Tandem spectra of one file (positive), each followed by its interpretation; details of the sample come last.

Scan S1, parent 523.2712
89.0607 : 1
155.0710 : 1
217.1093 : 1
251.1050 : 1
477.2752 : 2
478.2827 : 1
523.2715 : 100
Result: Composition C22H44NaO12+; not identified further. Another ion of the same compound would help confirm this. Eluted at 3.0 min.

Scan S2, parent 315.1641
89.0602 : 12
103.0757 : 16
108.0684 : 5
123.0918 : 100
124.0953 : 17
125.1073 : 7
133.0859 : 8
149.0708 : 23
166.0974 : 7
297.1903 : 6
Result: Tentative composition C16H20N5O2+. What was isolated is the M+1 isotope of that ion. Confidence 0.60. Eluted at 2.2 min.

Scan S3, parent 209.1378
89.0601 : 60 C4H9O2+
90.0634 : 3
103.0756 : 100 C5H11O2+
104.0789 : 7
121.0860 : 2
133.0858 : 21
147.1014 : 6 C7H15O3+
165.1120 : 2
189.0773 : 3
209.1377 : 8 C9H21O5+ precursor
Result: [M+H]+ of C9H20O5; a weak lead is COCCOCCOCCOCCO or something close to it. Likely class: Organooxygen compounds. Confidence 0.53. Eluted at 3.4 min.
Possible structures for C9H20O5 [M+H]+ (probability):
  COCCOCCOCCOCCO 50%
  other 50%

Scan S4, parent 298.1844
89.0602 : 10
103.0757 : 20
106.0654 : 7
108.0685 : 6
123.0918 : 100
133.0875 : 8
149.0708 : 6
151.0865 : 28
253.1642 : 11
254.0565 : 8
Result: Composition C12H28NO7+; not identified further. This scan alone may not settle the call. Some main peaks are unassigned, so the spectrum may be mixed. Eluted at 2.3 min.

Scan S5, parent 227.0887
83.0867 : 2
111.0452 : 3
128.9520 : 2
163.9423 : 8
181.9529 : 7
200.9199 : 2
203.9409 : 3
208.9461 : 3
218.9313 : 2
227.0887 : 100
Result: Reads as inorganic or metal-containing ion. This scan alone may not settle the call. Confidence 0.78. Eluted at 2.3 min.

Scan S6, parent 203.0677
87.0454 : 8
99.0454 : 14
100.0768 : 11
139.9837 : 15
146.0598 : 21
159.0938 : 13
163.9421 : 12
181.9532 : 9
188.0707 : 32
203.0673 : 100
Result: Low-mass fragments fit 100.0768 C5H10NO+, 99.0454 C5H7O2+, 87.0454 C4H7O2+. Eluted at 1.2 min.

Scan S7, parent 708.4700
87.0454 : 3
89.0602 : 11 C4H9O2+
103.0756 : 100 C5H11O2+
104.0802 : 9
117.0911 : 6 C6H13O2+
129.1035 : 2
133.0859 : 6
147.1014 : 28 C7H15O3+
148.1046 : 3
708.4735 : 13 C32H70NO15+ precursor
Result: Tentative composition C32H70NO15+. Confidence 0.64. Eluted at 3.3 min.
Possible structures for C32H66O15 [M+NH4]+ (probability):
  COCCOCCOCCOCCOCCOCCOCCOCCOCCOCCOCCOCCOCCOCCOC(C)C (in silico) 5%
  COCCOCCOCCOCCOCC(C)(COCCOCCOCCOCCOC)COCCOCCOCCOCCOC 4%
  CCCOCCOCCOCCOCCOCCOCCOCCOCCOCCOCCOCCOCCOCCOCCOC (in silico) 4%
  other 87%

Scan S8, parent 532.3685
87.0453 : 4
89.0601 : 22 C4H9O2+
103.0756 : 100 C5H11O2+
104.0801 : 5
123.0931 : 3
133.0859 : 16
147.1014 : 47 C7H15O3+
177.1118 : 5 C8H17O4+
193.1000 : 10
532.3684 : 74 C24H54NO11+ precursor
Result: Tentative composition C24H54NO11+. Confidence 0.54. Eluted at 3.0 min.
Possible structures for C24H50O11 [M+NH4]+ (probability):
  COCCOCCOCCOCCOCCOCCOCCOCCOCCOCCOC(C)C 38%
  other 62%

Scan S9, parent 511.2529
253.0545 : 4 C8H13O9+
297.0481 : 1
511.2512 : 100 C21H44KO11+ precursor
Result: Tentative composition C21H44KO11+. Another ion of the same compound would help confirm this. Confidence 0.65. Eluted at 2.6 min.

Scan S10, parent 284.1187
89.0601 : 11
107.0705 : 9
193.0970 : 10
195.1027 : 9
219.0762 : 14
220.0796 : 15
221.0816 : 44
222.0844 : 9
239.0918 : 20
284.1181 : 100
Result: Low-mass fragments fit 89.0601 C4H9O2+. Possible markers: 89.0601 (polyethylene glycol unit). Eluted at 2.8 min.

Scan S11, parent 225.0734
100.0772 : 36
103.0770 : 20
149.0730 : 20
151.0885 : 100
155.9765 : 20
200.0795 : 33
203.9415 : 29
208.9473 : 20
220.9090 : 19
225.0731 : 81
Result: Composition C9H14NaO5+; not identified further. Another ion of the same compound would help confirm this. Some main peaks are unassigned, so the spectrum may be mixed. Eluted at 1.8 min.

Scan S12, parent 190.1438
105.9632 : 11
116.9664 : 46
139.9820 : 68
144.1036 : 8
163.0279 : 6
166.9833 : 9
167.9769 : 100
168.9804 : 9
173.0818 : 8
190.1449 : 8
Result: Tentative composition C9H20NO3+. This spectrum alone may not be enough to confirm it. Some main peaks are unassigned, so the spectrum may be mixed. Eluted at 1.6 min.

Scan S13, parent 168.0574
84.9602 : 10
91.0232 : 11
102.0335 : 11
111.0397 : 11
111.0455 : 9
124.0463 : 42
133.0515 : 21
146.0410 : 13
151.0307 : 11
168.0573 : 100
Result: Tentative composition C9H11ClN+. Possibly formed in the source. Some main peaks are unassigned, so the spectrum may be mixed. Eluted at 2.9 min.

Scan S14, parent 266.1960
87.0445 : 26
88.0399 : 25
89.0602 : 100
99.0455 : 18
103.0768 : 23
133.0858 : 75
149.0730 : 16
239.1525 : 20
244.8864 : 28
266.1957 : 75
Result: Candidate ion formulas, none certain: C12H28NO5+ 0.45. Low-mass fragments fit 89.0602 C4H9O2+. Possible markers: 89.0602 (polyethylene glycol unit). Eluted at 1.6 min.

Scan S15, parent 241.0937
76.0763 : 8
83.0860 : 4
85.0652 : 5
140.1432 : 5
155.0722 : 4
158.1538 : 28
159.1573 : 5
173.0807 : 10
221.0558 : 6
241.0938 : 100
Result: Low-mass fragments fit 83.0860 C6H11+, 76.0763 C3H10NO+. Eluted at 2.5 min.

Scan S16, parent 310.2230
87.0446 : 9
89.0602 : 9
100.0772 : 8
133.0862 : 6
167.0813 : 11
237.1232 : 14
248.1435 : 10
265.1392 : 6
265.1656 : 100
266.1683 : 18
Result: Candidate ion formulas, none certain: C14H32NO6+ 0.14. Neutral losses: C2H7N to 265.1656. Low-mass fragments fit 89.0602 C4H9O2+, 87.0446 C4H7O2+. Eluted at 2.2 min.

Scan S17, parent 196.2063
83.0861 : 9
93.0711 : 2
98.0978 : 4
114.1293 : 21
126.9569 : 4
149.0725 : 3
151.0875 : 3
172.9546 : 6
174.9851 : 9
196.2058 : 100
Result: Composition C13H26N+; not identified further. Eluted at 1.8 min.

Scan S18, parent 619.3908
87.0444 : 3
89.0601 : 10 C4H9O2+
103.0757 : 100 C5H11O2+
104.0801 : 7
117.0912 : 4
133.0876 : 7
147.1014 : 26 C7H15O3+
148.1052 : 3
177.1141 : 2
447.3558 : 1
Result: Tentatively COCCOCCOCCOCCOCCOCCOCCOCCOCCOCCOCCOCCOCCOC (C28H58O14, [M+H]+). Confidence 0.60. Eluted at 3.3 min.
Possible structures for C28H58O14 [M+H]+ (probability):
  COCCOCCOCCOCCOCCOCCOCCOCCOCCOCCOCCOCCOCCOC 60%
  other 40%

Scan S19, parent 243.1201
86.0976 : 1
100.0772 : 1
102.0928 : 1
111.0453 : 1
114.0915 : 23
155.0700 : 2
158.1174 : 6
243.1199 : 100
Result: Composition C10H20NaO5+; not identified further. Another ion of the same compound would help confirm this. Eluted at 1.7 min.

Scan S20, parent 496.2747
111.0442 : 18 C6H7O2+
155.0701 : 66
173.0807 : 67 C8H13O4+
217.1067 : 100 C10H17O5+
259.0748 : 11 C18H11O2+
261.1327 : 19 C12H21O6+
389.1797 : 8
433.2064 : 46 C20H33O10+
434.2095 : 7
437.2377 : 8 C20H37O10+
Result: Likely formula C22H38O11 ([M+NH4]+, ion C22H42NO11+). Confidence 0.84. Eluted at 3.3 min.

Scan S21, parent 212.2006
83.0860 : 15 C6H11+
85.0653 : 10 C5H9O+
88.0761 : 3 C4H10NO+
100.1124 : 24 C6H14N+
112.1123 : 55 C7H14N+
113.0599 : 13
113.1156 : 5
130.1226 : 57 C7H16NO+
131.1261 : 5
212.2005 : 100 C13H26NO+ precursor
Result: Likely formula C13H25NO ([M+H]+, ion C13H26NO+). Confidence 0.73. Eluted at 3.0 min.

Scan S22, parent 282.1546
87.0453 : 7 C4H7O2+
88.0403 : 8 C3H6NO2+
89.0601 : 100 C4H9O2+
107.0712 : 7 C4H11O3+
116.1072 : 43 C6H14NO+
133.0862 : 45
219.0798 : 23
220.0817 : 8
237.1369 : 8
239.1526 : 32
Result: Tentatively NC(=O)OCCOCCOCCOCCOCCO (C11H23NO7, [M+H]+). This scan alone may not settle the call. Confidence 0.62. Eluted at 1.1 min.
Possible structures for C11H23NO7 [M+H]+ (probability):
  NC(=O)OCCOCCOCCOCCOCCO 62%
  other 38%

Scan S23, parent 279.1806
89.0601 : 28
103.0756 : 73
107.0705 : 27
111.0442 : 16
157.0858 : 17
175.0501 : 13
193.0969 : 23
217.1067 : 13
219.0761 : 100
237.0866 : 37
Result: Tentative composition C13H27O6+. Another ion of the same compound would help confirm this. Some main peaks are unassigned, so the spectrum may be mixed. Eluted at 3.2 min.

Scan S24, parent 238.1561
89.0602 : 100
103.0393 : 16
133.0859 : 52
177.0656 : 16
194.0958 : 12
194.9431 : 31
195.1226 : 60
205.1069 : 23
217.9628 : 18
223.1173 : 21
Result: Tentative composition C12H20N3O2+. This scan alone may not settle the call. Some main peaks are unassigned, so the spectrum may be mixed. Eluted at 1.1 min.

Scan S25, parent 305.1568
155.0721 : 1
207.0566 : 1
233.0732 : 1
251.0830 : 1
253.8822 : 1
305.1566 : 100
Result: Tentative composition C12H26NaO7+. This scan alone may not settle the call. Eluted at 1.5 min.

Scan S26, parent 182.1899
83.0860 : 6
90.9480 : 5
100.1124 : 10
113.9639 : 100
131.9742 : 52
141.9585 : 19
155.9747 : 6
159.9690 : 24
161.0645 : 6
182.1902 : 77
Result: Composition C12H24N+; not identified further. Some main peaks are unassigned, so the spectrum may be mixed. Eluted at 1.8 min.

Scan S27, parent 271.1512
123.0916 : 1
123.1171 : 1 C9H15+
229.1042 : 10 C9H18NaO5+
230.1079 : 1
271.1511 : 100 C12H24NaO5+ precursor
Result: Likely formula C12H24O5 ([M+Na]+, ion C12H24NaO5+). Another ion of the same compound would help confirm this. Confidence 0.83. Eluted at 2.8 min.

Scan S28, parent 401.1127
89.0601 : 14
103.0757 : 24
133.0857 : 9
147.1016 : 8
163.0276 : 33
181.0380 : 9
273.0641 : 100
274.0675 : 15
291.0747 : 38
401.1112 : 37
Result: Candidate ion formulas, none certain: C15H21N4O7S+ 0.09. Low-mass fragments fit 89.0601 C4H9O2+. Eluted at 3.2 min.

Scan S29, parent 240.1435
89.0602 : 100 C4H9O2+
103.0393 : 35 C4H7O3+
103.0757 : 43 C5H11O2+
117.0550 : 26 C5H9O3+
133.0859 : 46
194.9437 : 47
195.1227 : 78 C8H19O5+
205.1101 : 26
217.9591 : 36
223.1177 : 29 C9H19O6+
Result: Tentatively 2-[2-[2-(2-hydroxyethoxy)ethoxy]ethoxy]ethyl formate, O=COCCOCCOCCOCCO (C9H18O6, [M+NH4]+). Confidence 0.52. Eluted at 1.2 min.
Possible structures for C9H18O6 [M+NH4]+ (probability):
  2-[2-[2-(2-hydroxyethoxy)ethoxy]ethoxy]ethyl formate, O=COCCOCCOCCOCCO 52%
  other 48%

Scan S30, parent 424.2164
103.0757 : 16 C5H11O2+
111.0443 : 20 C6H7O2+
155.0701 : 77
156.0736 : 8
173.0807 : 100 C8H13O4+
174.0840 : 10
217.1068 : 57 C10H17O5+
261.1330 : 24 C12H21O6+
389.1801 : 60 C18H29O9+
390.1834 : 16
Result: Likely formula C18H30O10 ([M+NH4]+, ion C18H34NO10+). Confidence 0.78. Eluted at 3.2 min.
Possible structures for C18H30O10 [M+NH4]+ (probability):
  O=C(O)CCCCC(=O)OCCOCCOCCOC(=O)CCCCC(=O)O 13%
  other 87%

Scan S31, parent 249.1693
85.0653 : 14 C5H9O+
87.0445 : 40 C4H7O2+
89.0601 : 21 C4H9O2+
100.1124 : 6
103.0757 : 100 C5H11O2+
104.0790 : 7
111.0443 : 6 C6H7O2+
129.0909 : 11 C7H13O2+
133.0859 : 5
147.1014 : 6 C7H15O3+
Result: Likely formula C12H24O5 ([M+H]+, ion C12H25O5+). Confidence 0.89. Eluted at 2.8 min.

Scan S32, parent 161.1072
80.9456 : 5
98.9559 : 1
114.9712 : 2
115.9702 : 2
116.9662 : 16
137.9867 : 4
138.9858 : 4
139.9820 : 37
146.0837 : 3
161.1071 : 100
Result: Tentative composition C10H13N2+. This spectrum alone may not be enough to confirm it. Eluted at 1.8 min.

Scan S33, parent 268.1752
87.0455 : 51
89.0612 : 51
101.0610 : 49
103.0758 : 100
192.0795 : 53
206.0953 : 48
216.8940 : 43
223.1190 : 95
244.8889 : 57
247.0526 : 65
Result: Likely formula C11H22O6 ([M+NH4]+, ion C11H26NO6+). Some main peaks are unassigned, so the spectrum may be mixed. Eluted at 1.2 min.

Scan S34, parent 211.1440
83.0869 : 14
86.0969 : 35 C5H12N+
98.0604 : 10 C5H8NO+
106.0654 : 16 C7H8N+
123.0917 : 37 C7H11N2+
128.1434 : 17 C8H18N+
129.1402 : 10
130.0651 : 100 C9H8N+
149.0708 : 29 C8H9N2O+
211.1440 : 84 C11H19N2O2+ precursor
Result: Likely formula C11H18N2O2 ([M+H]+, ion C11H19N2O2+). Confidence 0.78. Eluted at 2.3 min.

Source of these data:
Sample origin: Homo sapiens
MS platform: Q Exactive
Study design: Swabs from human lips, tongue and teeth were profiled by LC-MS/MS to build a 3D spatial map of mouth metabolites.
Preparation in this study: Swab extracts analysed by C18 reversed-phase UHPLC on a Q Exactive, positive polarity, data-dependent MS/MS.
Material: mouth swab
Method: C18 RP-UHPLC, Q Exactive, positive mode
Title: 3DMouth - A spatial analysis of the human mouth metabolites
Tags: Human, Swab, Mouth, Teeth
Repository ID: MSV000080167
